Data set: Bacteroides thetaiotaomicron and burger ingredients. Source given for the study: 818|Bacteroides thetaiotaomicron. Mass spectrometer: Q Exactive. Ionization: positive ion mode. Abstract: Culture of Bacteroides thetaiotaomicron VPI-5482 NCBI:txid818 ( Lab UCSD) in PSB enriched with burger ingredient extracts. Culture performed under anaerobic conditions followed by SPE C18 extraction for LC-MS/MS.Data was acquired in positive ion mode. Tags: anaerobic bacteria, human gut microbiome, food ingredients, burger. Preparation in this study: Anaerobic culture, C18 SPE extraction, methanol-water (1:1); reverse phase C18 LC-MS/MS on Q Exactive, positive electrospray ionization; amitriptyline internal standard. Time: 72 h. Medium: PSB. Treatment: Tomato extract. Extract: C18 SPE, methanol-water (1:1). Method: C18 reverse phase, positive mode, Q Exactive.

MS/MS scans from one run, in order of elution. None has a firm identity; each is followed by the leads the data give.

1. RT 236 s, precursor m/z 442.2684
strong (>30%): 70.0655 [C4H8N+] 272.1609 [C12H22N3O4+ loss of C8H14N2O2] 169.1337 [C9H17N2O+]
medium (5-30%): 155.0817 [C7H11N2O2+] 197.1287 [C10H17N2O2+] 86.0966 [C5H12N+] 72.0812 [C4H10N+] 127.0867 [C6H11N2O+] 339.2391 [C17H31N4O3+ loss of C3H5NO3] 254.1498 [C12H20N3O3+ loss of C8H16N2O3] 329.1827 [C14H25N4O5+ loss of C6H11NO] 442.2672 [C20H36N5O6+ precursor]
weak (<5%): 268.1653 [C13H22N3O3+ loss of C7H14N2O3] 367.2377 143.1181 [C7H15N2O+] 175.1080 [C7H15N2O3+] 226.1555 [C11H20N3O2+] 147.0764 [C5H11N2O3+] 212.1034 [C9H14N3O3+] 173.0918 183.1498 84.0446 129.1024 91.8889 130.0502 136.0756 229.1556 116.0713
Tentatively CCC(C)C(N)C(=O)N1CCCC1C(=O)NCC(=O)NC(C(=O)NCC(=O)O)C(C)C or a related isomer (C20H35N5O6, [M+H]+). Likely class: Polypeptides.

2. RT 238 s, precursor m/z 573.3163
strong (>30%): 70.0655 [C4H8N+] 169.1085 [C7H13N4O+] 155.0816 [C7H11N2O2+] 112.0871 [C5H10N3+]
medium (5-30%): 573.3146 [C27H41N8O6+ precursor] 197.1033 [C8H13N4O2+] 127.0867 [C6H11N2O+] 157.1085 [C6H13N4O+] 217.1337 [C13H17N2O+] 116.0707 [C5H10NO2+] 120.0811 [C8H10N+] 154.0974 [C7H12N3O+] 417.1978 140.0821 [C6H10N3O+] 86.0602 [C4H8NO+] 72.0812 [C4H10N+] 115.0867 [C5H11N2O+] 286.1032 [C11H16N3O6+]
weak (<5%): 98.0602 [C5H8NO+] 186.1350 [C7H16N5O+] 86.0967 [C5H12N+] 129.1023 [C6H13N2O+] 171.0768 [C7H11N2O3+] 476.2613 [C22H34N7O5+ loss of C5H7NO] 413.2297 263.1404 143.0818 147.0443 245.1298 214.1298 71.0495 556.2960 60.0561 274.1559 254.1601 293.1712
Tentatively NC(N)=NCCCC(N)C(=O)NCC(=O)N1CCCC1C(=O)NC(Cc1ccccc1)C(=O)N1CCCC1C(=O)O or a related isomer (C27H40N8O6, [M+H]+).
Ranked candidates for C27H40N8O6 [M+H]+: NC(N)=NCCCC(N)C(=O)NCC(=O)N1CCCC1C(=O)NC(Cc1ccccc1)C(=O)N1CCCC1C(=O)O (42%); something else (58%)

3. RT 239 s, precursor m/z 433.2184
strong (>30%): 286.1512 [C11H20N5O4+ loss of C9H9NO] 433.2195 [C20H29N6O5+ precursor] 70.0655 [C4H8N+] 120.0810 [C8H10N+] 86.0966 [C5H12N+]
medium (5-30%): 72.0811 [C4H10N+] 84.0445 [C4H6NO+] 166.0864 [C9H12NO2+] 112.0871 [C5H10N3+] 268.1407 [C11H18N5O3+ loss of C9H11NO2] 209.0925 [C10H13N2O3+] 115.0867 [C5H11N2O+] 173.1289 [C8H17N2O2+] 251.1135 [C11H15N4O3+ loss of C9H14N2O2] 181.0972 [C9H13N2O2+] 201.1237 [C9H17N2O3+] 116.0707 [C5H10NO2+] 240.1456 [C10H18N5O2+ loss of C10H11NO3] 113.0708 [C5H9N2O+] 233.1499 [C10H21N2O4+] 187.1444 [C9H19N2O2+]
weak (<5%): 129.1019 [C6H13N2O+] 215.1407 84.0808 [C5H10N+] 154.0609 [C6H8N3O2+] 226.1173 110.0713 [C5H8N3+] 305.1616 [C15H21N4O3+ loss of C5H8N2O2] 74.0604 [C3H8NO+] 269.1262 227.1025 173.0917 206.0924 140.0823 86.0602 91.8910
C20H29N6O5+; most likely C20H28N6O5 as [M+H]+. No structure assigned.
Ranked candidates: N=C(N)NCCCC(NC(=O)C1CCC(=O)N1)C(=O)NC(Cc1ccccc1)C(=O)O as [M+H]+ (in silico) (16%); Glu-Arg-Phe, NC(N)=NCCCC(NC(=O)C(N)CCC(=O)O)C(=O)NC(Cc1ccccc1)C(=O)O as [M+H-H2O]+ (5%); something else (79%)

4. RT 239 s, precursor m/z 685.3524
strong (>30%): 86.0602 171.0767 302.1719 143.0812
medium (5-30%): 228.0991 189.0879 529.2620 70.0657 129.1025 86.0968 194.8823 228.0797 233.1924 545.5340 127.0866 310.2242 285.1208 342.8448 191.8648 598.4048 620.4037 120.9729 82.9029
Fragments with one fitting formula: 171.0767 C7H11N2O3+, 143.0812 C6H11N2O2+, 129.1025 C6H13N2O+, 127.0866 C6H11N2O+, 86.0968 C5H12N+, 86.0602 C4H8NO+, 70.0657 C4H8N+.

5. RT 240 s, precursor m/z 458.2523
strong (>30%): 70.0655 [C4H8N+] 430.2565 [C21H32N7O3+ loss of CO] 458.2514 [C22H32N7O4+ precursor] 169.1086 [C7H13N4O+] 86.0966 [C5H12N+] 197.1033 [C8H13N4O2+]
medium (5-30%): 112.0871 [C5H10N3+] 157.1086 [C6H13N4O+] 155.0815 [C7H11N2O2+] 72.0812 [C4H10N+] 133.0611 [C4H9N2O3+] 127.0866 [C6H11N2O+] 199.1793 217.1322 311.1819 [C13H23N6O3+ loss of C9H9NO] 60.0560 413.2296 [C21H29N6O3+ loss of CH3NO] 214.1300 [C8H16N5O2+] 115.0865 [C5H11N2O+] 120.0808 [C8H10N+] 154.0975 [C7H12N3O+] 232.1291 [C9H18N3O4+] 227.1750 [C12H23N2O2+] 140.0820 [C6H10N3O+] 129.1021 [C6H13N2O+]
weak (<5%): 84.0808 [C5H10N+] 84.0445 [C4H6NO+] 91.8880 213.1593 71.0689 98.0599 294.1572 310.1998 185.1660 215.1402 86.0602
C22H32N7O4+; most likely C22H31N7O4 as [M+H]+. No structure assigned.
Ranked candidates for C22H31N7O4 [M+H]+: N=C(N)NCCCC1NC(=O)CNC(=O)C2CCCN2C(=O)C(Cc2ccccc2)NC1=O (in silico) (10%); N=C(N)NCCCC1NC(=O)C(Cc2ccccc2)NC(=O)C2CCCN2C(=O)CNC1=O (in silico) (3%); something else (87%)

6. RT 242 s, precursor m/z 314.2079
strong (>30%): 201.1235 [C9H17N2O3+ loss of C6H11NO] 155.1181 [C8H15N2O+ loss of C7H13NO3] 197.1286 [C10H17N2O2+ loss of C5H11NO2] 86.0966 [C5H12N+]
medium (5-30%): 169.1337 [C9H17N2O+ loss of C6H11NO3] 112.1122 [C7H14N+] 70.0655 [C4H8N+] 98.0966 [C6H12N+] 314.2075 [C15H28N3O4+ precursor] 72.0811 [C4H10N+] 141.1386 [C8H17N2+ loss of C7H11NO4] 56.0500 [C3H6N+] 103.0391 [C4H7O3+]
weak (<5%): 69.0703 [C5H9+] 90.0550 [C3H8NO2+] 84.0446 129.0661 89.0597 84.0808 157.1340 133.0862 58.0656
C15H28N3O4+; most likely C15H27N3O4 as [M+H]+. No structure assigned. Likely class: Carboxylic acids and derivatives.

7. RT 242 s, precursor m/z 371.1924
strong (>30%): 147.0766 [C5H11N2O3+] 130.0500 [C5H8NO3+] 86.0966 [C5H12N+] 84.0446 [C4H6NO+] 197.1286 [C10H17N2O2+ loss of C6H10N2O4]
medium (5-30%): 70.0656 [C4H8N+] 101.0712 [C4H9N2O+] 102.0551 [C4H8NO2+] 72.0810 [C4H10N+] 84.0810 [C5H10N+] 110.0713 [C5H8N3+] 141.0661 [C6H9N2O2+]
weak (<5%): 129.0662 [C5H9N2O2+] 129.1025 [C6H13N2O+] 225.1231 [C11H17N2O3+ loss of C5H10N2O3] 145.0859 [C7H13O3+] 120.0807 169.0619 254.1507 146.0899 187.1067 113.0713 90.0550
C16H27N4O6+; most likely C16H26N4O6 as [M+H]+. No structure assigned. Likely class: Carboxylic acids and derivatives.
Ranked candidates for C16H26N4O6 [M+H]+: CC(C)CC(NC(=O)C1CCC(=O)N1)C(=O)NC(CCC(N)=O)C(=O)O (in silico) (7%); CCC(C)C(NC(=O)C1CCC(=O)N1)C(=O)NC(CCC(N)=O)C(=O)O (in silico) (5%); something else (88%)

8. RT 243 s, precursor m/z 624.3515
strong (>30%): 70.0655 [C4H8N+] 86.0967 [C5H12N+]
medium (5-30%): 255.1460 [C11H19N4O3+] 140.0817 [C6H10N3O+] 272.1730 158.0930 [C6H12N3O2+] 115.0869 [C5H11N2O+] 84.0809 [C5H10N+] 86.0604 [C4H8NO+] 240.0989 268.9303 356.0437 438.2283 [C26H32NO5+ loss of C6H14N6O] 110.0717 [C5H8N3+] 61.0588 54.0825 58.9521
Tentatively tryptophylvaline, CC(C)C(NC(=O)C(N)Cc1c[nH]c2ccccc12)C(=O)O or a related isomer (C16H21N3O3, [2M+NH4]+). Another ion of the same compound would help confirm this.

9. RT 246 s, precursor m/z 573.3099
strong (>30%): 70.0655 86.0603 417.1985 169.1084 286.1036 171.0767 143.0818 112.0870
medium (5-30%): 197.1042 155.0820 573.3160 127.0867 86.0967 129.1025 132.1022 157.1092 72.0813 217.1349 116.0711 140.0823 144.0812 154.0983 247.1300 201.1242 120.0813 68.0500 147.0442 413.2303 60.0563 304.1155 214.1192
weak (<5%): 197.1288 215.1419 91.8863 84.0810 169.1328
Fragments with one fitting formula: 171.0767 C7H11N2O3+, 169.1084 C7H13N4O+, 155.0820 C7H11N2O2+, 144.0812 C10H10N+, 143.0818 C6H11N2O2+, 132.1022 C6H14NO2+, 129.1025 C6H13N2O+, 127.0867 C6H11N2O+, 120.0813 C8H10N+, 116.0711 C5H10NO2+, 112.0870 C5H10N3+, 86.0967 C5H12N+, 86.0603 C4H8NO+, 72.0813 C4H10N+, 70.0655 C4H8N+, 68.0500 C4H6N+. Formula candidates: C21H45N6O12+, score 0.23.

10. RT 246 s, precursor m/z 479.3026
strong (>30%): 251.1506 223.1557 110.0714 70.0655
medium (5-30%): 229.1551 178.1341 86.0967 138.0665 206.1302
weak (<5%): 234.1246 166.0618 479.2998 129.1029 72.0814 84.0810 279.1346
Fragments with one fitting formula: 138.0665 C6H8N3O+, 110.0714 C5H8N3+, 86.0967 C5H12N+, 70.0655 C4H8N+. Formula candidates: C28H39N4O3+, score 0.12.

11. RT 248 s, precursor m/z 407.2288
strong (>30%): 407.2272 [C18H32N4NaO5+ precursor] 308.1584 [C13H23N3NaO4+ loss of C5H9NO] 70.0655 [C4H8N+]
medium (5-30%): 211.1055 [C8H16N2NaO3+ loss of C10H16N2O2] 129.1025 [C6H13N2O+] 86.0966 [C5H12N+] 84.0811 [C5H10N+] 120.0809 [C8H10N+] 72.0810 [C4H10N+] 263.1396 [C14H19N2O3+ loss of C4H13N2NaO2]
weak (<5%): 245.0951 143.1183 [C7H15N2O+] 86.0602 323.1968 138.0527 294.1434 307.1752 210.1203 210.0848 192.0741 203.1030 116.0706 110.0717 195.0751 91.8891 308.1208 233.1659 102.0546 261.1597 60.0448
C18H32N4NaO5+; most likely C18H32N4O5 as [M+Na]+. No structure assigned. Likely class: Polypeptides.

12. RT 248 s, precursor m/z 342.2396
strong (>30%): 117.0911 [C6H13O2+] 86.0966 [C5H12N+] 116.0707 [C5H10NO2+] 70.0655 [C4H8N+] 199.1806 [C11H23N2O+ loss of C6H9NO3] 127.0754 [C7H11O2+] 229.1549 [C11H21N2O3+ loss of C6H11NO]
medium (5-30%): 227.1758 [C12H23N2O2+ loss of C5H9NO2] 99.0805 [C6H11O+] 163.0966 [C7H15O4+ loss of C10H17N3] 183.1494 [C10H19N2O+ loss of C7H13NO3] 85.0286 [C4H5O2+] 211.1446 [C11H19N2O2+ loss of C6H13NO2] 109.0649 [C7H9O+] 84.0810 [C5H10N+] 342.2400 [C17H32N3O4+ precursor]
weak (<5%): 136.0762 72.0811 71.0858 81.0702 129.1026 145.0497 57.0340 120.0806
Tentatively Ile-Leu-Pro, CCC(C)C(N)C(=O)NC(CC(C)C)C(=O)N1CCCC1C(=O)O or a related isomer (C17H31N3O4, [M+H]+).
Ranked candidates for C17H31N3O4 [M+H]+: Ile-Ile-Pro, CCC(C)C(N)C(=O)NC(C(=O)N1CCCC1C(=O)O)C(C)CC (15%); Ile-Leu-Pro, CCC(C)C(N)C(=O)NC(CC(C)C)C(=O)N1CCCC1C(=O)O (4%); Leu-Ile-Pro, CCC(C)C(NC(=O)C(N)CC(C)C)C(=O)N1CCCC1C(=O)O (3%); something else (78%)

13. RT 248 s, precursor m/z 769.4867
strong (>30%): 215.1393 [C10H19N2O3+] 70.0655 [C4H8N+]
medium (5-30%): 385.2451 272.1608 [C12H22N3O4+] 169.1337 [C9H17N2O+] 155.0815 [C7H11N2O2+] 127.0868 [C6H11N2O+]
weak (<5%): 86.0965 268.1661 197.1285 339.2395
Tentative composition C36H65N8O10+.
Ranked candidates for C18H32N4O5 [2M+H]+: CC(C)CC(N)C(=O)NCC(=O)N1CCCC1C(=O)NC(C(=O)O)C(C)C (in silico) (15%); something else (85%)

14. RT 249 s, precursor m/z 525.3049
strong (>30%): 127.0867 [C6H11N2O+] 70.0655 [C4H8N+] 155.0817 [C7H11N2O2+] 215.1393 [C10H19N2O3+] 110.0714 [C5H8N3+]
medium (5-30%): 272.1608 [C12H22N3O4+] 72.0811 [C4H10N+] 86.0965 [C5H12N+] 169.1338 [C9H17N2O+] 236.1391 [C12H18N3O2+] 254.1496 [C12H20N3O3+] 525.3043 [C24H41N6O7+ precursor] 311.1725 [C14H23N4O4+] 226.1548 [C11H20N3O2+] 227.1142 [C9H15N4O3+]
weak (<5%): 212.1032 [C9H14N3O3+] 283.1772 [C13H23N4O3+] 129.1022 84.0810 209.1040 217.1186 91.8888 272.1882 218.1204 255.1328
Tentative composition C24H41N6O7+.

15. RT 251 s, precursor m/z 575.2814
strong (>30%): 70.0655 [C4H8N+]
medium (5-30%): 120.0809 [C8H10N+] 217.1342 [C13H17N2O+] 245.1285 [C14H17N2O2+] 331.1609 [C13H23N4O6+] 226.1184 [C10H16N3O3+] 86.0967 [C5H12N+] 428.2144 [C18H30N5O7+ loss of C9H9NO] 115.0871 [C5H11N2O+] 231.1135 [C13H15N2O2+]
weak (<5%): 72.0811 158.0965 216.0983 98.0602 126.0551 129.1025 217.1002 84.0447 144.0803 101.0712 342.1850 85.0288 198.1243 91.8866 214.0857 91.8917 234.1090
Likely NC(=O)CCC(NC(=O)C1CCCN1C(=O)C1CCCN1C(=O)C(N)Cc1ccccc1)C(=O)NC(CO)C(=O)O or a close isomer (C27H38N6O8, [M+H]+). Likely class: Polypeptides.
Ranked candidates for C27H38N6O8 [M+H]+: NC(=O)CCC(NC(=O)C1CCCN1C(=O)C1CCCN1C(=O)C(N)Cc1ccccc1)C(=O)NC(CO)C(=O)O (72%); something else (28%)

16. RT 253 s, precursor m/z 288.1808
strong (>30%): 288.1807 [C14H26NO5+ precursor] 91.0543 [C7H7+ loss of C7H19NO5] 252.1596 [C14H22NO3+ loss of 2 H2O] 98.0602 [C5H8NO+ loss of C9H18O4]
medium (5-30%): 126.0550 [C6H8NO2+ loss of C8H18O3] 97.0285 [C5H5O2+ loss of C9H21NO3] 149.0963 [C10H13O+ loss of C4H13NO4] 85.0286 [C4H5O2+] 86.0602 [C4H8NO+] 87.0442 [C4H7O2+] 184.1334 [C10H18NO2+ loss of C4H8O3] 70.0655 [C4H8N+] 224.1645 [C13H22NO2+ loss of CH2O2 + H2O] 121.1013 [C9H13+ loss of C5H13NO5] 234.1495 [C14H20NO2+ loss of 3 H2O] 199.0540 206.1542 [C13H20NO+ loss of CH6O4] 166.1230 [C10H16NO+ loss of C4H10O4] 145.0496 [C6H9O4+ loss of C8H17NO] 127.0389 [C6H7O3+ loss of C8H19NO2]
weak (<5%): 154.0863 [C8H12NO2+ loss of C6H14O3] 86.0966 [C5H12N+] 84.0447 [C4H6NO+] 120.0810 [C8H10N+ loss of C6H16O5] 69.0340 [C4H5O+] 202.1446 [C10H20NO3+ loss of C4H6O2] 131.0858 93.0697 167.1067 142.0865 129.1022 116.0707 217.0853 139.1120 81.0702 171.0587
C14H26NO5+; most likely C14H25NO5 as [M+H]+. No structure assigned.
